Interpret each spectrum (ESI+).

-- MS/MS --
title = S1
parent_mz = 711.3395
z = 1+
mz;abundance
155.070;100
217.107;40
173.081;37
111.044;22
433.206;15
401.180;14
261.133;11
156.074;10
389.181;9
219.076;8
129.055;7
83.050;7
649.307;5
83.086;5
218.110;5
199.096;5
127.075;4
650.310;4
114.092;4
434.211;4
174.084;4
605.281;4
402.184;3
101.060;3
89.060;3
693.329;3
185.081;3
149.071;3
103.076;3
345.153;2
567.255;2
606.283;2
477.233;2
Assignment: Ion formula probably C32H55O17+. Estimated probability 0.55. Elutes at 5.1 min.
Fragment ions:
  649.307 C30H49O15+
  433.206 C20H33O10+
  401.180 C19H29O9+
  261.133 C12H21O6+
  217.107 C10H17O5+
  199.096 C10H15O4+
  129.055 C6H9O3+
  127.075 C7H11O2+
  111.044 C6H7O2+
  83.086 C6H11+
  83.050 C5H7O+

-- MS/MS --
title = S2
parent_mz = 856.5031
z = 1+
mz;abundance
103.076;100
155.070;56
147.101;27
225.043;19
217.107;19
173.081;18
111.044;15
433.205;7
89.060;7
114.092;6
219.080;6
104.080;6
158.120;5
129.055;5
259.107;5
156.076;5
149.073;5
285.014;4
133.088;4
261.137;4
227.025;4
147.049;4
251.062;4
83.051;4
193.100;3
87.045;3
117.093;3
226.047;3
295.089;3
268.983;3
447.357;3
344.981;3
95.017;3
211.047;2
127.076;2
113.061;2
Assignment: Fragments with one fitting formula: 158.120 C8H16NO2+, 89.060 C4H9O2+. Elutes at 5.9 min.

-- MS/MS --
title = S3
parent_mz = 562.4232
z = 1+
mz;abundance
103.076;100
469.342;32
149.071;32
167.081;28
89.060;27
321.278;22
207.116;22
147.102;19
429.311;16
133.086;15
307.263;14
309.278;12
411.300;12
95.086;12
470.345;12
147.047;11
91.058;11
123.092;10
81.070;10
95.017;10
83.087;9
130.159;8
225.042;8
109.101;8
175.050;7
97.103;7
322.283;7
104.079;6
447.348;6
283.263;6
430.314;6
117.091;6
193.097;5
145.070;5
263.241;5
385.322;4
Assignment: Ion formula probably C32H56N3O5+. This ion alone may not settle the call. Estimated probability 0.67. Elutes at 7.9 min.
Fragment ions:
  469.342 C29H45N2O3+
  447.348 C28H47O4+
  429.311 C26H41N2O3+
  385.322 C25H41N2O+
  309.278 C20H37O2+
  283.263 C18H35O2+
  193.097 C10H13N2O2+
  175.050 C9H7N2O2+
  167.081 C8H11N2O2+
  149.071 C8H9N2O+
  147.102 C7H15O3+
  130.159 C8H20N+
  123.092 C7H11N2+
  117.091 C6H13O2+
  109.101 C8H13+
  103.076 C5H11O2+
  97.103 C7H13+
  95.086 C7H11+
  83.087 C6H11+
  81.070 C6H9+

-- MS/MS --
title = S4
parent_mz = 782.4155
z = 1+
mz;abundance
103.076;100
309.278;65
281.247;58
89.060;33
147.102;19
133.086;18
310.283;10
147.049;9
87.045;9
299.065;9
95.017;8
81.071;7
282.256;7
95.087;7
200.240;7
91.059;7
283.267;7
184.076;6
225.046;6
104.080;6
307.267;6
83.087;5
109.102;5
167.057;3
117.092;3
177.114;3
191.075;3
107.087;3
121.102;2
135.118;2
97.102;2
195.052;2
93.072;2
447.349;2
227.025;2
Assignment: Fragments with one fitting formula: 95.087 C7H11+, 89.060 C4H9O2+, 87.045 C4H7O2+, 83.087 C6H11+, 81.071 C6H9+. Often a marker: 89.060 (polyethylene glycol unit); isomers are possible. Elutes at 10.7 min.

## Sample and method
Sample origin: Homo sapiens
Acquired on: Q Exactive
Study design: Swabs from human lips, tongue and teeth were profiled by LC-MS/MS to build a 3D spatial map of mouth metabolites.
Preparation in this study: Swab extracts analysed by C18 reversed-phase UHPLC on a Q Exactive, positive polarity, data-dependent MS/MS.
Material: mouth swab
Method: C18 RP-UHPLC, Q Exactive, positive mode
Study: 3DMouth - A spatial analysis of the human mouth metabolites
Keywords: Human, Swab, Mouth, Teeth
